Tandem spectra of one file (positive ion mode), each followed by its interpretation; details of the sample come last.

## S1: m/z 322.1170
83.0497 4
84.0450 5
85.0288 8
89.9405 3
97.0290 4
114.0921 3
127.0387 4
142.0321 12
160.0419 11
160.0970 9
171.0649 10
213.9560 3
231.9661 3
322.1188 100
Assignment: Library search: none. Formula: undetermined. Fragments with one fitting formula: 160.0970 C7H14NO3+, 127.0387 C6H7O3+, 97.0290 C5H5O2+, 85.0288 C4H5O2+, 84.0450 C4H6NO+, 83.0497 C5H7O+. Often a marker: 84.0450 (glutamate or glutamine fragment); isomers are possible. tR 0.8 min.

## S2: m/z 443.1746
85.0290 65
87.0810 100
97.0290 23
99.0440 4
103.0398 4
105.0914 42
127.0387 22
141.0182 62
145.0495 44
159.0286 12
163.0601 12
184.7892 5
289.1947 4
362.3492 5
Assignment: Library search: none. Formula: undetermined. Fragments with one fitting formula: 163.0601 C6H11O5+, 145.0495 C6H9O4+, 127.0387 C6H7O3+, 105.0914 C5H13O2+, 97.0290 C5H5O2+, 87.0810 C5H11O+, 85.0290 C4H5O2+. tR 1.5 min.

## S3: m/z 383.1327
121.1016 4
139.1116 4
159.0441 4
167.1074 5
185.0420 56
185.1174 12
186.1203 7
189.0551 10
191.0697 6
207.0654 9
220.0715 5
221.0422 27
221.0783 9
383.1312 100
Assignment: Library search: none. Formula: undetermined. Fragments with one fitting formula: 167.1074 C10H15O2+, 139.1116 C9H15O+, 121.1016 C9H13+. tR 2.6 min.

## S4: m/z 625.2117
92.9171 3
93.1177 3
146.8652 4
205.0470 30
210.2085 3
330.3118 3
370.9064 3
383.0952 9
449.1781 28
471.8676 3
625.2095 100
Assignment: C27H38NaO15+; most likely C27H38O15 as [M+Na]+. No structure assigned. A better scan would help confirm this. tR 2.6 min.
Fragment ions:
625.2095 C27H38NaO15+ precursor
449.1781 C21H30NaO9+ (loss of C6H8O6)
383.0952 C15H20NaO10+
205.0470 C9H10NaO4+

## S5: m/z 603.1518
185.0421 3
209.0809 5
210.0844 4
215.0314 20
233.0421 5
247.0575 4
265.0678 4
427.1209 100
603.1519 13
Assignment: Ion formula probably C23H32NaO17+. A better scan would help confirm this. tR 2.8 min.
Fragment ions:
603.1519 C23H32NaO17+ precursor
427.1209 C17H24NaO11+ (loss of C6H8O6)
247.0575 C11H12NaO5+
233.0421 C10H10NaO5+
215.0314 C10H8NaO4+
209.0809 C11H13O4+

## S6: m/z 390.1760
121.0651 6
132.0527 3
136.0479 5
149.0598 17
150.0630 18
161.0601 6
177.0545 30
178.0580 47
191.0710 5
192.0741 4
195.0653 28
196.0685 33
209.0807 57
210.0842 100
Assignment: C17H28NO9+; most likely C17H24O9 as [M+NH4]+. No structure assigned. Much of the strong signal is not assigned to this ion. tR 2.8 min.

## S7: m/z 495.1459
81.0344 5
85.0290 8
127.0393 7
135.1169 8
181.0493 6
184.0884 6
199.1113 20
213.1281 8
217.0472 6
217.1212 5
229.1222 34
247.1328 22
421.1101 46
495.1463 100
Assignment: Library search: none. Formula: undetermined. Fragments with one fitting formula: 135.1169 C10H15+, 127.0393 C6H7O3+, 85.0290 C4H5O2+. tR 3.0 min.

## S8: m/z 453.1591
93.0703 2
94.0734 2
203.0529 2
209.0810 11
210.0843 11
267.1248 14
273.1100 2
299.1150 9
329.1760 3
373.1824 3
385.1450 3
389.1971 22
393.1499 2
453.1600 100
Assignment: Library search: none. Formula: undetermined. Fragments with one fitting formula: 93.0703 C7H9+. tR 3.1 min.

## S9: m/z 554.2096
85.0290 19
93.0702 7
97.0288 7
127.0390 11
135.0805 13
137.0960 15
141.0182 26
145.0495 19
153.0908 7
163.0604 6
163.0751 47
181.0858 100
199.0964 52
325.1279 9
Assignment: Ion formula probably C22H36NO15+. Another ion of the same compound would help confirm this. tR 3.3 min.
Fragment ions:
325.1279 C16H21O7+
199.0964 C10H15O4+
181.0858 C10H13O3+
163.0751 C10H11O2+
163.0604 C6H11O5+
153.0908 C9H13O2+
145.0495 C6H9O4+
141.0182 C6H5O4+
137.0960 C9H13O+
135.0805 C9H11O+
127.0390 C6H7O3+
97.0288 C5H5O2+
93.0702 C7H9+
85.0290 C4H5O2+

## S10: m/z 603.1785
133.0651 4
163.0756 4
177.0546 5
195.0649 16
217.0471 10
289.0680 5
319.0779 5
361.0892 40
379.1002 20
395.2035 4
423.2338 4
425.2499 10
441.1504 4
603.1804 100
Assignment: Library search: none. Formula: undetermined. tR 3.5 min.

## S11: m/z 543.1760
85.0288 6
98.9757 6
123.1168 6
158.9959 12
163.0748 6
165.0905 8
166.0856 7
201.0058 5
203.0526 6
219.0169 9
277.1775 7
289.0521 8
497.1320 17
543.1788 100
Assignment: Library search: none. Formula: undetermined. Fragments with one fitting formula: 123.1168 C9H15+, 85.0288 C4H5O2+. tR 3.5 min.

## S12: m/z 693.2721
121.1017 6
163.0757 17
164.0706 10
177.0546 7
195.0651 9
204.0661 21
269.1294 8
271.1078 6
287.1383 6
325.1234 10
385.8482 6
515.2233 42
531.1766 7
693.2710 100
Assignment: Ion formula probably C32H46NaO15+. Another ion of the same compound would help confirm this. tR 3.6 min.

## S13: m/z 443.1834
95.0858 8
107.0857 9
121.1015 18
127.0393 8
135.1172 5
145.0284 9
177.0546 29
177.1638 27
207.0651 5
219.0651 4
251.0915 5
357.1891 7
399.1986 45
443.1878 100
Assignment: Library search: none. Formula: undetermined. Fragments with one fitting formula: 135.1172 C10H15+, 127.0393 C6H7O3+, 121.1015 C9H13+, 107.0857 C8H11+, 95.0858 C7H11+. tR 3.6 min.

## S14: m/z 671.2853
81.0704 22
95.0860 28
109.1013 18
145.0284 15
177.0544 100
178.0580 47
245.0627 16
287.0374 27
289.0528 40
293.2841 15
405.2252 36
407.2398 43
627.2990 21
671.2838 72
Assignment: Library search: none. Formula: undetermined. Fragments with one fitting formula: 109.1013 C8H13+, 95.0860 C7H11+, 81.0704 C6H9+. tR 3.8 min.

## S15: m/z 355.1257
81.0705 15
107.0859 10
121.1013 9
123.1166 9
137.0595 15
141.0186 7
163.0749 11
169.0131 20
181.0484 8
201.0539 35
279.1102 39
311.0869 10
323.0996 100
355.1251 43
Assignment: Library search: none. Formula: undetermined. Precursor loses CH4O to 323.0996. Fragments with one fitting formula: 141.0186 C6H5O4+, 123.1166 C9H15+, 121.1013 C9H13+, 107.0859 C8H11+, 81.0705 C6H9+. tR 3.9 min.

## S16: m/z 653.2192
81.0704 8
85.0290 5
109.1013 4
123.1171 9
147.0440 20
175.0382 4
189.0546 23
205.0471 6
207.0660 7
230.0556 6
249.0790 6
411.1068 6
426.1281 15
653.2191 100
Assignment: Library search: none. Formula: undetermined. Fragments with one fitting formula: 123.1171 C9H15+, 109.1013 C8H13+, 85.0290 C4H5O2+, 81.0704 C6H9+. tR 3.9 min.

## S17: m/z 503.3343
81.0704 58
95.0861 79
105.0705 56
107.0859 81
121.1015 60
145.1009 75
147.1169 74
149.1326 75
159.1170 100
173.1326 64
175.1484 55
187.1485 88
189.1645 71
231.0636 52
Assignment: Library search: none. Formula candidates: C28H48NaO6+, score 0.23. Fragments with one fitting formula: 173.1326 C13H17+, 159.1170 C12H15+, 149.1326 C11H17+, 147.1169 C11H15+, 145.1009 C11H13+, 121.1015 C9H13+, 107.0859 C8H11+, 105.0705 C8H9+, 95.0861 C7H11+, 81.0704 C6H9+. tR 3.9 min.

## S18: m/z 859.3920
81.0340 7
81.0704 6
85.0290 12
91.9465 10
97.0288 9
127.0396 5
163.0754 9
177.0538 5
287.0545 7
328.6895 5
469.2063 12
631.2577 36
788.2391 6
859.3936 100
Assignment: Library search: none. Formula: undetermined. Fragments with one fitting formula: 127.0396 C6H7O3+, 97.0288 C5H5O2+, 85.0290 C4H5O2+, 81.0704 C6H9+, 81.0340 C5H5O+. tR 4.0 min.

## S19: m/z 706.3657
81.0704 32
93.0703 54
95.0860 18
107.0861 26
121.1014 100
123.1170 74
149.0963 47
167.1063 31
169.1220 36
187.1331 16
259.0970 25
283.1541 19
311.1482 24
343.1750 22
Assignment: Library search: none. Formula candidates: C33H56NO15+, score 0.27. Fragments with one fitting formula: 149.0963 C10H13O+, 123.1170 C9H15+, 121.1014 C9H13+, 107.0861 C8H11+, 95.0860 C7H11+, 93.0703 C7H9+, 81.0704 C6H9+. tR 4.5 min.

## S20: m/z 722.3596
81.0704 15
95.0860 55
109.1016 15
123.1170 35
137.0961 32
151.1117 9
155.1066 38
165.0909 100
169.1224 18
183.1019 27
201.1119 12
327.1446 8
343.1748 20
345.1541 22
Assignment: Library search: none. Formula candidates: C33H56NO16+, score 0.83. If right, neutral C33H52O16, [M+NH4]+. Assuming C33H56NO16+: fragments: 345.1541 C16H25O8+, 343.1748 C17H27O7+, 327.1446 C16H23O7+, 201.1119 C10H17O4+, 183.1019 C10H15O3+, 169.1224 C10H17O2+, 165.0909 C10H13O2+, 155.1066 C9H15O2+, 151.1117 C10H15O+, 137.0961 C9H13O+, 123.1170 C9H15+, 109.1016 C8H13+, 95.0860 C7H11+, 81.0704 C6H9+. tR 4.5 min.

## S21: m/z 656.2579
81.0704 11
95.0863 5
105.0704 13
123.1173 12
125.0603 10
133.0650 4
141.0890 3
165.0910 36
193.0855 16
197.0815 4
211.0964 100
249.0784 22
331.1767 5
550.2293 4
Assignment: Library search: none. Formula candidates: C34H39N3NaO9+, score 0.28. Fragments with one fitting formula: 125.0603 C7H9O2+, 123.1173 C9H15+, 105.0704 C8H9+, 81.0704 C6H9+. tR 4.6 min.

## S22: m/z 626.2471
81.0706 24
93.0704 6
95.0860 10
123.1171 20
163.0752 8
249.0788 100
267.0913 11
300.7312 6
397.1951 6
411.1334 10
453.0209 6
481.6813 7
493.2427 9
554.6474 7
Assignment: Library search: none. Formula candidates: C33H37N3NaO8+, score 0.29. Fragments with one fitting formula: 123.1171 C9H15+, 95.0860 C7H11+, 93.0704 C7H9+. tR 4.6 min.

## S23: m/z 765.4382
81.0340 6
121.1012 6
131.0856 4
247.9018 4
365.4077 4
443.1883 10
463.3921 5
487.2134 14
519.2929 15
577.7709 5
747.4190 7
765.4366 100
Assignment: Ion formula probably C39H66NaO13+. A better scan would help confirm this. tR 6.1 min.
Ranked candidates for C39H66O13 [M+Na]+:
10% CCC1(C2OC(C3OC(CO)(OCC(=O)O)C(C)CC3C)CC2C)CCC(C2(C)CCC3(CC(OC)C(C)C(C(C)C(OC)C(C)C(=O)O)O3)O2)O1
4% CCC(O)C1(C)CC(COC(C)=O)C(O)(C2CC(C)C(C3(C)CCC(C4CCC5(O4)OC(C(C)C(OC)C(C)C(=O)O)C(C)C(OC)C5C)O3)O2)O1 (in silico)
86% other
Fragment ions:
765.4366 C39H66NaO13+ precursor
519.2929 C27H44NaO8+
463.3921 C31H52NaO+
443.1883 C19H32NaO10+
131.0856 C10H11+
121.1012 C9H13+
81.0340 C5H5O+

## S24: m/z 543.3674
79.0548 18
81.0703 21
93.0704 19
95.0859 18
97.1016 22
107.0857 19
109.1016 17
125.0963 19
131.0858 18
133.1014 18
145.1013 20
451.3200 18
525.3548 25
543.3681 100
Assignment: The ion is C33H51O6+. tR 7.3 min.
Fragment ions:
543.3681 C33H51O6+ precursor
451.3200 C30H43O3+ (loss of C3H8O3)
145.1013 C11H13+
133.1014 C10H13+
131.0858 C10H11+
125.0963 C8H13O+
109.1016 C8H13+
107.0857 C8H11+
97.1016 C7H13+
95.0859 C7H11+
93.0704 C7H9+
81.0703 C6H9+
79.0548 C6H7+

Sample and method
Sample origin: Stachytarpheta cayennensis
Mass spectrometer: Q Exactive
Latitude and longitude as deposited: 21.63 N, 158.05 W
Extract: methanol-water (4:1)
Material: plant
Method: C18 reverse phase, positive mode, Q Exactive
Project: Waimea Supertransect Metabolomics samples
